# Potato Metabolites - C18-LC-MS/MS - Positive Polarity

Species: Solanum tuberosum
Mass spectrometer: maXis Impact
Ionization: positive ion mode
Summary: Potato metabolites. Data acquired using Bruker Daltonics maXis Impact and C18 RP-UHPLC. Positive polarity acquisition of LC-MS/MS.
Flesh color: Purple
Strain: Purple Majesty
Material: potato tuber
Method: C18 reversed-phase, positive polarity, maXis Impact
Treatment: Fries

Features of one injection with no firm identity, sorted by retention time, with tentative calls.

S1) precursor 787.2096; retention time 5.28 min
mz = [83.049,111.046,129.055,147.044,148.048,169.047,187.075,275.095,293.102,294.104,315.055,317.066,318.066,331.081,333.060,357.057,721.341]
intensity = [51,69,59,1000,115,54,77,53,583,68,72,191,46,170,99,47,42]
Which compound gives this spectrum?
Tentative composition C37H39O19+. (p = 0.82).
Peak assignments: 333.060 C16H13O8+; 331.081 C17H15O7+; 317.066 C16H13O7+; 315.055 C9H15O12+; 293.102 C15H17O6+; 187.075 C12H11O2+; 147.044 C9H7O2+; 129.055 C6H9O3+; 83.049 C5H7O+

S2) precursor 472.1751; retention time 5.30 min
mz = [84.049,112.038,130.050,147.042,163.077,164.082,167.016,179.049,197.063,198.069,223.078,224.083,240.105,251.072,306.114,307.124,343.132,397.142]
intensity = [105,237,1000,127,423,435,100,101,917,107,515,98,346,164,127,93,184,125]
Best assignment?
Tentatively CC(C)(C)c1cc(O)c(SCC(NC(=O)CCC(N)C(=O)O)C(=O)NCC(=O)O)cc1O or a related isomer (C20H29N3O8S, [M+H]+). Likely class: Carboxylic acids and derivatives. (p = 0.50).
Peak assignments: 397.142 C18H25N2O6S+ (loss of C2H5NO2); 343.132 C15H23N2O5S+; 306.114 C16H20NO3S+; 240.105 C12H18NO2S+; 223.078 C12H15O2S+; 197.063 C10H13O2S+; 167.016 C8H7O2S+; 164.082 C8H10N3O+; 147.042 C7H5N3O+•; 130.050 C5H8NO3+; 112.038 C5H6NO2+
Possible structures for C20H29N3O8S [M+H]+ (probability): CC(C)(C)c1cc(O)c(SCC(NC(=O)CCC(N)C(=O)O)C(=O)NCC(=O)O)cc1O (0.11); other (0.89)

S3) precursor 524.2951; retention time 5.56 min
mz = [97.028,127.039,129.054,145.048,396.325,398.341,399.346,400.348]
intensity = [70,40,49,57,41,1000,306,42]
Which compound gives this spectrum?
Ranked ion formulas (unconfirmed): C28H47NO4PS+ (score 0.10, explains 64%).

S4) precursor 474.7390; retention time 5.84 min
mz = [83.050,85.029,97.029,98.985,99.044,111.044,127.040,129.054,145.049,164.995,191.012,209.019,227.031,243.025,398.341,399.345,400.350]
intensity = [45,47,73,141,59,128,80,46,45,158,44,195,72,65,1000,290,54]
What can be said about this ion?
Fragments with one fitting formula: 111.044 C6H7O2+, 99.044 C5H7O2+, 97.029 C5H5O2+.

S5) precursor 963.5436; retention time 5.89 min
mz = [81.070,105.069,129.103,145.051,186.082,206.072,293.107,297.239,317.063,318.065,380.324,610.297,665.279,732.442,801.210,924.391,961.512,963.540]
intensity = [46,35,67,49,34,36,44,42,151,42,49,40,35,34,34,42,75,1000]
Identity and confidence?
Fragments with one fitting formula: 129.103 C6H13N2O+, 105.069 C8H9+, 81.070 C6H9+.

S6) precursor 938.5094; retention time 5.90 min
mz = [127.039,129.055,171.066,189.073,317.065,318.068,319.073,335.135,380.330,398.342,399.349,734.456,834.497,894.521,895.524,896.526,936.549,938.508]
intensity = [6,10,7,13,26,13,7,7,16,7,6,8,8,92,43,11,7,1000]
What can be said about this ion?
Neutral losses: CO2 to 894.521. Fragments with one fitting formula: 127.039 C6H7O3+.

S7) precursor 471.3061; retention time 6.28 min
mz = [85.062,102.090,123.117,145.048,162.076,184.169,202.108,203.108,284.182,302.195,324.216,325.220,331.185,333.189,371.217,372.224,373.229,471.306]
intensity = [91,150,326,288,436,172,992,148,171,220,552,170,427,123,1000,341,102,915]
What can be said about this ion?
Tentative composition C24H43N2O7+. (p = 0.78).
Peak assignments: 471.306 precursor; 372.224 C18H32N2O6+•; 371.217 C18H31N2O6+; 331.185 C15H27N2O6+; 324.216 C18H30NO4+; 302.195 C15H28NO5+; 202.108 C9H16NO4+; 184.169 C11H22NO+; 162.076 C6H12NO4+; 123.117 C9H15+

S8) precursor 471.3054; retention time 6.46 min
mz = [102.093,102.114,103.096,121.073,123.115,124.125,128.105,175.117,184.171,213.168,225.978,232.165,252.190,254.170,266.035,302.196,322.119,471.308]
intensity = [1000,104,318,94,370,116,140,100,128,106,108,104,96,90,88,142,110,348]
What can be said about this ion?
Tentative composition C24H43N2O7+. A better scan would help confirm this.

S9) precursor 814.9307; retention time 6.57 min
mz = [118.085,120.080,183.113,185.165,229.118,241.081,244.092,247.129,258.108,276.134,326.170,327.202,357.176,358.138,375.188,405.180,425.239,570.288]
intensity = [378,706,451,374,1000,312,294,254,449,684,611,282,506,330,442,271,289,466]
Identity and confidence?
Fragments with one fitting formula: 120.080 C8H10N+.

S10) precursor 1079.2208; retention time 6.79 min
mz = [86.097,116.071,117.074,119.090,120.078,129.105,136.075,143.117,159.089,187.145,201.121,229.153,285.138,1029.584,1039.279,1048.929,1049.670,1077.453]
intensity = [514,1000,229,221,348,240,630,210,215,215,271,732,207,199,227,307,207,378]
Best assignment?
Fragments with one fitting formula: 116.071 C5H10NO2+, 86.097 C5H12N+.

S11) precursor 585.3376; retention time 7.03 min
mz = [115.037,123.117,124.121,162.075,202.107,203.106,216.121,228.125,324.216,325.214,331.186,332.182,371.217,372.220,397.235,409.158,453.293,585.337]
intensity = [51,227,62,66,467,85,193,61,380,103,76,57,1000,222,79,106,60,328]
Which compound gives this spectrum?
Fragments with one fitting formula: 123.117 C9H15+.

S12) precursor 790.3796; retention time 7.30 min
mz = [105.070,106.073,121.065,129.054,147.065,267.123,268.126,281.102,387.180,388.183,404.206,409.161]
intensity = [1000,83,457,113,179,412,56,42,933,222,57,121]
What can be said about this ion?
Tentative composition C44H56NO12+. Another ion of the same compound would help confirm this. (p = 0.62).
Peak assignments: 404.206 C22H30NO6+; 387.180 C22H27O6+; 281.102 C14H17O6+; 267.123 C14H19O5+; 147.065 C6H11O4+; 129.054 C6H9O3+; 121.065 C8H9O+; 105.070 C8H9+

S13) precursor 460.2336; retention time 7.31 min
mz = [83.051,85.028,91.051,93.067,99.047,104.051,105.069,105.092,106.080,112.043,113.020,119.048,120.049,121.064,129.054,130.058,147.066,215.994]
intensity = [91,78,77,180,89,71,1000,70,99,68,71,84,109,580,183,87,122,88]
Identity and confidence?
Fragments with one fitting formula: 147.066 C7H7N4+, 105.069 C8H9+, 85.028 C4H5O2+.

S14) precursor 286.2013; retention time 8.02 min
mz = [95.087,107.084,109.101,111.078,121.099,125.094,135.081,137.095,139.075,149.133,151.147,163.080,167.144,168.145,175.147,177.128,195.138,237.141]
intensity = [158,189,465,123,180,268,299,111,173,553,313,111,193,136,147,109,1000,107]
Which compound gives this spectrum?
Tentative composition C15H28NO4+. The call may need more than this one scan. (p = 0.62).
Peak assignments: 195.138 C12H19O2+ (loss of C3H9NO2); 177.128 C12H17O+; 175.147 C13H19+; 151.147 C11H19+; 149.133 C11H17+; 139.075 C8H11O2+; 137.095 C9H13O+; 135.081 C9H11O+; 109.101 C8H13+; 107.084 C8H11+

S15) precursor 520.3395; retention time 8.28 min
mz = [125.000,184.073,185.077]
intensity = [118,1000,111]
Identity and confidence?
Likely formula C26H50NO7P ([M+H]+, ion C26H51NO7P+). Likely class: Glycerophospholipids. (p = 0.93).
Peak assignments: 184.073 C5H15NO4P+; 125.000 C2H6O4P+

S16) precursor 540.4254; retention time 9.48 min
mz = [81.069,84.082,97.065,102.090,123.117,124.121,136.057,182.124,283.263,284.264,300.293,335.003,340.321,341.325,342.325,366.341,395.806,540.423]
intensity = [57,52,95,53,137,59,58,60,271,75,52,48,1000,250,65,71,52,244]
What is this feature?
Tentative composition C31H58NO6+. A better scan would help confirm this. (p = 0.79).
Peak assignments: 540.423 precursor; 340.321 C21H42NO2+; 283.263 C18H35O2+; 123.117 C9H15+; 102.090 C5H12NO+; 97.065 C6H9O+; 81.069 C6H9+

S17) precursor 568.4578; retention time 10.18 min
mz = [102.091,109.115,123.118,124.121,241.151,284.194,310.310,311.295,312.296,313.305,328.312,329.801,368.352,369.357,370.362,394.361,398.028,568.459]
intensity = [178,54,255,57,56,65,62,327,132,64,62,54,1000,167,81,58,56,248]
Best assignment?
Likely formula C33H61NO6 ([M+H]+, ion C33H62NO6+). A better scan would help confirm this. (p = 0.82).
Peak assignments: 568.459 precursor; 368.352 C23H46NO2+; 311.295 C20H39O2+; 310.310 C20H40NO+; 102.091 C5H12NO+
Possible structures for C33H61NO6 [M+H]+ (probability): CCCCCCCCCCCCCCCCCC(=O)OCCN1C(C)(C)CC(OC(=O)CCC(=O)O)CC1(C)C (in silico) (0.18); other (0.82)

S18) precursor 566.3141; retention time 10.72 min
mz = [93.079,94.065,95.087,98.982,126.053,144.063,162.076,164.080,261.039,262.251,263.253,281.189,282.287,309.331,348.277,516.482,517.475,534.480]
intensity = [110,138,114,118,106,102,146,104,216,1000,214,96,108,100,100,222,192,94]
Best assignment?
Fragments with one fitting formula: 94.065 C6H8N+.

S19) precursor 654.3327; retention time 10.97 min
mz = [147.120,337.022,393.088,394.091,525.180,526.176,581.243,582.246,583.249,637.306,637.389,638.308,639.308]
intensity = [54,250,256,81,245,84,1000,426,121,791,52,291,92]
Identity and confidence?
Tentative composition C33H54NO8P2+. The call may need more than this one scan. (p = 0.52).
Peak assignments: 637.306 C33H51O8P2+ (loss of NH3); 581.243 C29H43O8P2+ (loss of C4H11N); 526.176 C24H34NO8P2+; 525.180 C25H35O8P2+; 393.088 C18H21NO5P2+•; 337.022 C11H15O8P2+

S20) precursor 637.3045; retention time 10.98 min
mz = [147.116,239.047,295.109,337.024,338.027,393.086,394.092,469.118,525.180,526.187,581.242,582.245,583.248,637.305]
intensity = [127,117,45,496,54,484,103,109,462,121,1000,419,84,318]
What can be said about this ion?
Tentative composition C33H51O8P2+. (p = 0.58).
Peak assignments: 637.305 precursor; 581.242 C29H43O8P2+ (loss of C4H8); 526.187 C25H36O8P2+•; 525.180 C25H35O8P2+; 469.118 C21H27O8P2+; 393.086 C15H23O8P2+; 295.109 C15H20O4P+; 239.047 C11H12O4P+; 147.116 C11H15+
Possible structures for C33H50O8P2 [M+H]+ (probability): CC(C)(C)c1ccc(OP2(=O)OCC3(CO2)COP(=O)(Oc2ccc(C(C)(C)C)cc2C(C)(C)C)OC3)c(C(C)(C)C)c1 (0.47); other (0.53)

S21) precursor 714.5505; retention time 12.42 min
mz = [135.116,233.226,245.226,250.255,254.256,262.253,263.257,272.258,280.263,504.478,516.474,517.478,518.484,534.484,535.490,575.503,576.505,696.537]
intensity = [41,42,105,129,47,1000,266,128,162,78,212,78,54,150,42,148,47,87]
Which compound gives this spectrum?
A weak lead: HexCer 34:2;O3, C40H75NO9, [M+H]+. (p = 0.51).
Peak assignments: 696.537 C40H74NO8+ (loss of H2O); 575.503 C37H67O4+; 504.478 C33H62NO2+; 280.263 C18H34NO+; 272.258 C16H34NO2+; 262.253 C18H32N+; 245.226 C18H29+; 233.226 C17H29+; 135.116 C10H15+

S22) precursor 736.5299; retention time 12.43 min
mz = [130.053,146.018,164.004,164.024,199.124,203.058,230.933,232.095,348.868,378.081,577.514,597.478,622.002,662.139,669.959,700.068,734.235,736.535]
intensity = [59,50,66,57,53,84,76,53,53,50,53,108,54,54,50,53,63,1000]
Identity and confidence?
Tentative composition C40H75NNaO9+. Another ion of the same compound would help confirm this.

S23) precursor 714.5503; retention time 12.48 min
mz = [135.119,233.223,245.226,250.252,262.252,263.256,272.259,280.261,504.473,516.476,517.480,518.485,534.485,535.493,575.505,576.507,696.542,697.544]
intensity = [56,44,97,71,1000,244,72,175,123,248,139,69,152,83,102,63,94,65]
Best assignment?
A weak lead: HexCer 34:2;O3, C40H75NO9, [M+H]+. (p = 0.52).
Peak assignments: 696.542 C40H74NO8+ (loss of H2O); 575.505 C37H67O4+; 534.485 C34H64NO3+; 517.480 C31H65O5+; 516.476 C34H62NO2+; 272.259 C16H34NO2+; 262.252 C18H32N+; 250.252 C17H32N+; 245.226 C18H29+

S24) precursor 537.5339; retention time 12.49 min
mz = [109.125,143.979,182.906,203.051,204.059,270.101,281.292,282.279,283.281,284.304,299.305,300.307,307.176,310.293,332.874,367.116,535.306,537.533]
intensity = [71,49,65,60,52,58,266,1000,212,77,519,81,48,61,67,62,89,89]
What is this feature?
Likely formula C34H68N2O2 ([M+H]+, ion C34H69N2O2+). A better scan would help confirm this. (p = 0.75).
Peak assignments: 537.533 precursor; 299.305 C18H39N2O+; 282.279 C18H36NO+
Possible structures for C34H68N2O2 [M+H]+ (probability): N-[2-(hexadecanoylamino)ethyl]hexadecanamide, CCCCCCCCCCCCCCCC(=O)NCCNC(=O)CCCCCCCCCCCCCCC (0.28); 2-hexyl-N-[2-(2-hexyldecanoylamino)ethyl]decanamide, CCCCCCCCC(CCCCCC)C(=O)NCCNC(=O)C(CCCCCC)CCCCCCCC (0.05); other (0.67)

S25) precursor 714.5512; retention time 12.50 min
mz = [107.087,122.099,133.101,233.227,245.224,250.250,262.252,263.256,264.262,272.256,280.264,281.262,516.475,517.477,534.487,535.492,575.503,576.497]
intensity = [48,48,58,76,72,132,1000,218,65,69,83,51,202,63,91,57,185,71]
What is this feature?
A weak lead: HexCer 34:2;O3, C40H75NO9, [M+H]+. (p = 0.51).
Peak assignments: 576.497 C36H66NO4+; 575.503 C37H67O4+; 534.487 C34H64NO3+; 516.475 C34H62NO2+; 272.256 C16H34NO2+; 262.252 C18H32N+; 133.101 C10H13+
